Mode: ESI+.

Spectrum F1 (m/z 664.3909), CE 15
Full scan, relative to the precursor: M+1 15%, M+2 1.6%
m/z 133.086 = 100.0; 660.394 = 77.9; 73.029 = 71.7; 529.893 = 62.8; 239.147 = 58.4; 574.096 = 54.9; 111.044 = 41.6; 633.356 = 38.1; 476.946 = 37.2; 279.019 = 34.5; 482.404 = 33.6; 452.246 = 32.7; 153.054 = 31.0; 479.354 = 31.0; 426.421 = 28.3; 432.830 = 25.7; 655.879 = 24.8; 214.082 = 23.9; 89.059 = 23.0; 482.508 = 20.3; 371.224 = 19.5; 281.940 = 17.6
Fragments with one fitting formula: 89.059 C4H9O2+, 73.029 C3H5O2+. Often a marker: 89.059 (polyethylene glycol unit); isomers are possible. Observed at 27.5 min.

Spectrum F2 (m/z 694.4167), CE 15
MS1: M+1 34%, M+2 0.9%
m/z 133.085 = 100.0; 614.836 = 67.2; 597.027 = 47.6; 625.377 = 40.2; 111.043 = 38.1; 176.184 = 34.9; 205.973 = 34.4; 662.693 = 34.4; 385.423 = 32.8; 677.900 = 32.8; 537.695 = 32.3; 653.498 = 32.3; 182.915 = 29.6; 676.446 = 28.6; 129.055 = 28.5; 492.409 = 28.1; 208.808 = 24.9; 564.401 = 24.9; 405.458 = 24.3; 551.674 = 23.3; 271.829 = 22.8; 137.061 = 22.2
Reads as multiply charged ion. This ion alone may not settle the call. Confidence 0.90. Observed at 27.5 min.

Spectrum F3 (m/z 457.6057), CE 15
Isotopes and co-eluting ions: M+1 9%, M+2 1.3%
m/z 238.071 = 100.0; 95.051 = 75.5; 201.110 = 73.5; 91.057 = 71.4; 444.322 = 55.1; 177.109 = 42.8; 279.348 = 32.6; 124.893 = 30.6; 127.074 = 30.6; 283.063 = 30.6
Reads as multiply charged ion. This ion alone may not settle the call. Confidence 0.90. Observed at 27.4 min.

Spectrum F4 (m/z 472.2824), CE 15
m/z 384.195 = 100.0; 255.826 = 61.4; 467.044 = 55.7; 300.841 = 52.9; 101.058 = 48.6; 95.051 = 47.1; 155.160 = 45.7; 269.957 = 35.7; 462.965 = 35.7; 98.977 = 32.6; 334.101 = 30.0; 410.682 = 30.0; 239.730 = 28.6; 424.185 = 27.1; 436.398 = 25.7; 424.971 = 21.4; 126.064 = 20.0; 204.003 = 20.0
Reads as multiply charged ion. This ion alone may not settle the call. Confidence 0.90. The spectrum may be mixed. Observed at 27.6 min.

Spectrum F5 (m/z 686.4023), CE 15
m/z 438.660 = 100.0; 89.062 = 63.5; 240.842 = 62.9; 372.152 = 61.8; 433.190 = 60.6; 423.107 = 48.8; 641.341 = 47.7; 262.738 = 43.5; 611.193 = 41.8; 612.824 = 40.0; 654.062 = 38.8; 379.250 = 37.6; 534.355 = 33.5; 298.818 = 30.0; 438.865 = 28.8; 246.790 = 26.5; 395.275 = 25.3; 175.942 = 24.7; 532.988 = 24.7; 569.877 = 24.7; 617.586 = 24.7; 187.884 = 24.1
Reads as multiply charged ion. This ion alone may not settle the call. Confidence 0.90. The spectrum may be mixed. Observed at 27.8 min.

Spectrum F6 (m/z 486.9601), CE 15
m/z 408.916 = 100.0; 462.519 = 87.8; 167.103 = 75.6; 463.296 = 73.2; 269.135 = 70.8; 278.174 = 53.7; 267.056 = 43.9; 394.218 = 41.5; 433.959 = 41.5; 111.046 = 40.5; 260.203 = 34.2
Reads as multiply charged ion. This ion alone may not settle the call. Confidence 0.90. The spectrum may be mixed. Observed at 27.7 min.

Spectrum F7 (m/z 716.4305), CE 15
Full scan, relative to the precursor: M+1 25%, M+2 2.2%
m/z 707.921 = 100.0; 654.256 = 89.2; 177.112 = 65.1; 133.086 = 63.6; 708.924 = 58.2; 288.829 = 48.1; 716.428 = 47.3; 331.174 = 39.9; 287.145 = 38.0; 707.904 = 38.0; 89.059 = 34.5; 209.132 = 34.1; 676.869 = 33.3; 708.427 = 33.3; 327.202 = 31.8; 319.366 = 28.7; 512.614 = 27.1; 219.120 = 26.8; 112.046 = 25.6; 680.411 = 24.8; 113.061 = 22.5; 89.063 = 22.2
Ion formula probably C36H58N7O8+. The call may need more than this one scan. Confidence 0.60. Observed at 27.7 min.
Assigned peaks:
716.428 precursor
680.411 C36H54N7O6+
209.132 C16H17+
113.061 C6H9O2+

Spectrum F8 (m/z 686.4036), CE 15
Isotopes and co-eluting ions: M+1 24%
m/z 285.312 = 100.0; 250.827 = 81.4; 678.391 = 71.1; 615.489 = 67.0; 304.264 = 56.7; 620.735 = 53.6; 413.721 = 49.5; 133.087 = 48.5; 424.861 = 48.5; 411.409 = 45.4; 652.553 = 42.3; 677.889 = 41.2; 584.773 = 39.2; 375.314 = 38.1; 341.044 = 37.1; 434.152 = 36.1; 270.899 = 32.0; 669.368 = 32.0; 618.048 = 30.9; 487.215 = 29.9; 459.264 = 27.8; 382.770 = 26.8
Reads as multiply charged ion. This ion alone may not settle the call. Confidence 0.90. Observed at 27.6 min.

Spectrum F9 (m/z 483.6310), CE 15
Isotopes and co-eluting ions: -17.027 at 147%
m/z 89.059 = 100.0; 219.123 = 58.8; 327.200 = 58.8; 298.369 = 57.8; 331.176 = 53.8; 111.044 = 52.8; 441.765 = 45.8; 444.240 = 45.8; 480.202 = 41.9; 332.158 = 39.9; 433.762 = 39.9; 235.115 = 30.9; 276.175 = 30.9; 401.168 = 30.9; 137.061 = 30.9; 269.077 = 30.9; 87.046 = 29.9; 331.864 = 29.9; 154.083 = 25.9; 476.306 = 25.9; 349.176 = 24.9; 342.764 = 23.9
Fragments with one fitting formula: 89.059 C4H9O2+. Often a marker: 89.059 (polyethylene glycol unit); isomers are possible. Observed at 27.6 min.

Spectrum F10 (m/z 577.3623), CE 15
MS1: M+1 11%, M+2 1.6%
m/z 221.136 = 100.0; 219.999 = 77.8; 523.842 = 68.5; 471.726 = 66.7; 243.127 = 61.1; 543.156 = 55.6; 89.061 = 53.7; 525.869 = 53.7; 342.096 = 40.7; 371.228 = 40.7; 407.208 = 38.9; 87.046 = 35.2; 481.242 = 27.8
Reads as multiply charged ion. This ion alone may not settle the call. Confidence 0.90. Observed at 27.7 min.

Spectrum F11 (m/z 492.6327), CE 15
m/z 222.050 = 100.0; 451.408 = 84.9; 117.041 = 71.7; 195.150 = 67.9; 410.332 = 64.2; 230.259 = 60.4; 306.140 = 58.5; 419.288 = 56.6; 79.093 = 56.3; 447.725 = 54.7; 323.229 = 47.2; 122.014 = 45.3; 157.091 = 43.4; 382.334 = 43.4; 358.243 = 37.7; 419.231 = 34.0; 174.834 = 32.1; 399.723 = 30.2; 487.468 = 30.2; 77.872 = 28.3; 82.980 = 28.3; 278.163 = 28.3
Reads as multiply charged ion. This ion alone may not settle the call. Confidence 0.90. The spectrum may be mixed. Observed at 27.8 min.

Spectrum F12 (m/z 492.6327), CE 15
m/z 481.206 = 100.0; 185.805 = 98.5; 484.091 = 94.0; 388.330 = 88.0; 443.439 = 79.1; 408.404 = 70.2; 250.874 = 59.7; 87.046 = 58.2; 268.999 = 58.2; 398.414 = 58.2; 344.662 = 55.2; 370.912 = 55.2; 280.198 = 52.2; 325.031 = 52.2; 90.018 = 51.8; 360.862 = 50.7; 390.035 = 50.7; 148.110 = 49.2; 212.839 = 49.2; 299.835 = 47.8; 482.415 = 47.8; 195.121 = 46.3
Reads as multiply charged ion. This ion alone may not settle the call. Confidence 0.90. The spectrum may be mixed. Observed at 27.8 min.

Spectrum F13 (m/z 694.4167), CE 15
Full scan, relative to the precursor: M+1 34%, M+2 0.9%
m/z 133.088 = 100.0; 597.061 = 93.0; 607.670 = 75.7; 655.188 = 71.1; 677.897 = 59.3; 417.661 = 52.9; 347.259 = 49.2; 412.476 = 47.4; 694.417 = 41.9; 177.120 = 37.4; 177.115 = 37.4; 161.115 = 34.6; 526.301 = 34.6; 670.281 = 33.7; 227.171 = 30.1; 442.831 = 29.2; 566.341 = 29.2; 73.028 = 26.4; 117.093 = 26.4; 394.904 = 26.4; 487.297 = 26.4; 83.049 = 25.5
Reads as multiply charged ion. This ion alone may not settle the call. Confidence 0.90. Observed at 27.5 min.

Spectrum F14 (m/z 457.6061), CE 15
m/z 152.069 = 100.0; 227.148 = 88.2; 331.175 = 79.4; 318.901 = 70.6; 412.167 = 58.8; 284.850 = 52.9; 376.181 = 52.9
Reads as multiply charged ion. This ion alone may not settle the call. Confidence 0.90. The spectrum may be mixed. Observed at 27.5 min.

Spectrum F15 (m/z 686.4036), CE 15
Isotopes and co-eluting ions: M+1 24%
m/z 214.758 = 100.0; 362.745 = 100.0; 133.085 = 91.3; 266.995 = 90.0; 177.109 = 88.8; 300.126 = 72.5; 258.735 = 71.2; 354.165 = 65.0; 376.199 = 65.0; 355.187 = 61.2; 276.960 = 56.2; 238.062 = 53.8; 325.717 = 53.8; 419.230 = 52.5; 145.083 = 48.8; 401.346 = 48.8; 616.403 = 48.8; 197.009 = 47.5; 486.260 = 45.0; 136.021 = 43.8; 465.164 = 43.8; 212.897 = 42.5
Reads as multiply charged ion. This ion alone may not settle the call. Confidence 0.90. Observed at 27.6 min.

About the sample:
Instrument: Waters SYNAPT G2-S
